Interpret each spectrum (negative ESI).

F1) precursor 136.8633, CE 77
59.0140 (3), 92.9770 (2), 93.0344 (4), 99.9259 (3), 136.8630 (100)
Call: Reads as inorganic or metal-containing ion. This scan alone may not settle the call. tR 1.7 min.

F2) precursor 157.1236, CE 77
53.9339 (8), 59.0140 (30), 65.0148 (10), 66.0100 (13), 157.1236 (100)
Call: C9H17O2-; most likely C9H18O2 as [M-H]-. No structure assigned. The spectrum may be mixed. tR 1.7 min.

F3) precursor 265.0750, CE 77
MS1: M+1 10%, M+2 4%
55.9338 (6), 59.0139 (100, C2H3O2-), 79.9574 (32), 95.0257 (8), 95.9530 (11), 96.9601 (61, HO4S-)
Call: Best ion formula, uncertain: C10H17O6S-. tR 1.7 min.

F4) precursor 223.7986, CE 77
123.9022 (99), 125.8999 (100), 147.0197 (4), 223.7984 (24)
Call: Reads as inorganic or metal-containing ion. This scan alone may not settle the call. tR 1.7 min.

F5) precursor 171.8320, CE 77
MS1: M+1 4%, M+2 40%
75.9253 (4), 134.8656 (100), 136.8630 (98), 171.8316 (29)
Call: Reads as inorganic or metal-containing ion. This scan alone may not settle the call. tR 1.7 min.

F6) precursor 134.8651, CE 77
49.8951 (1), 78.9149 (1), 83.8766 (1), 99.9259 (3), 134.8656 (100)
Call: Reads as inorganic or metal-containing ion. tR 1.8 min.

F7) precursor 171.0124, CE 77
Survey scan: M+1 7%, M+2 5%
79.9575 (46), 107.0508 (13, C7H7O-), 171.0124 (100, C7H7O3S- precursor)
Call: Likely p-Toluenesulfonic acid, Cc1ccc(S(=O)(=O)O)cc1 (C7H8O3S, [M-H]-). tR 1.8 min.
Candidates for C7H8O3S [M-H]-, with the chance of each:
  p-Toluenesulfonic acid, Cc1ccc(S(=O)(=O)O)cc1, p=88%
  2-Methylbenzenesulfonic acid, Cc1ccccc1S(=O)(=O)O, p=5%
  not listed, p=7%

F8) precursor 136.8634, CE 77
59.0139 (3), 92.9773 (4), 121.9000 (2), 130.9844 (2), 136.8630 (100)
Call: Reads as inorganic or metal-containing ion. tR 1.8 min.

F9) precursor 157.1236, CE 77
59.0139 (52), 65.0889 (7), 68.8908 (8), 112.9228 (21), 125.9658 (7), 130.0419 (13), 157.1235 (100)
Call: C9H17O2-; most likely C9H18O2 as [M-H]-. No structure assigned. The spectrum may be mixed. tR 1.8 min.

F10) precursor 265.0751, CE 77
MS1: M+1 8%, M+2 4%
59.0139 (100, C2H3O2-), 79.9575 (13), 96.9604 (33, HO4S-), 124.1083 (5), 138.9782 (5), 142.9734 (6), 224.8982 (6)
Call: C10H17O6S-; most likely C10H18O6S as [M-H]-. No structure assigned. This scan alone may not settle the call. tR 1.8 min.

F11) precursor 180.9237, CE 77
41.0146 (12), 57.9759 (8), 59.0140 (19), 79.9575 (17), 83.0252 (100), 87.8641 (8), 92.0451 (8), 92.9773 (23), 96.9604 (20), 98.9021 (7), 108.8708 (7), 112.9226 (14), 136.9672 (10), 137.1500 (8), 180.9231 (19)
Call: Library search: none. Formula: undetermined. tR 1.8 min.

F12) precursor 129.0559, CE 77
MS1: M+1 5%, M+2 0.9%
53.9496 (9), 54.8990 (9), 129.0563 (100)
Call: The ion is C6H9O3-. This scan alone may not settle the call. tR 1.8 min.

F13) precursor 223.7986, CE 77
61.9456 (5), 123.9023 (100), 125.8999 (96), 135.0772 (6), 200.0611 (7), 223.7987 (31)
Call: Reads as inorganic or metal-containing ion. tR 1.8 min.

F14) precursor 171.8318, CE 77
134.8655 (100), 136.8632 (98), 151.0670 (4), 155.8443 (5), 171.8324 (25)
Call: Reads as inorganic or metal-containing ion. This scan alone may not settle the call. tR 1.8 min.

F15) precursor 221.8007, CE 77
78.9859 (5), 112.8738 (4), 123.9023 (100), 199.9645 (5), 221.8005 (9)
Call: Reads as inorganic or metal-containing ion. tR 1.8 min.

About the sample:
Mass spectrometer: Thermo Orbitrap Exploris 240
This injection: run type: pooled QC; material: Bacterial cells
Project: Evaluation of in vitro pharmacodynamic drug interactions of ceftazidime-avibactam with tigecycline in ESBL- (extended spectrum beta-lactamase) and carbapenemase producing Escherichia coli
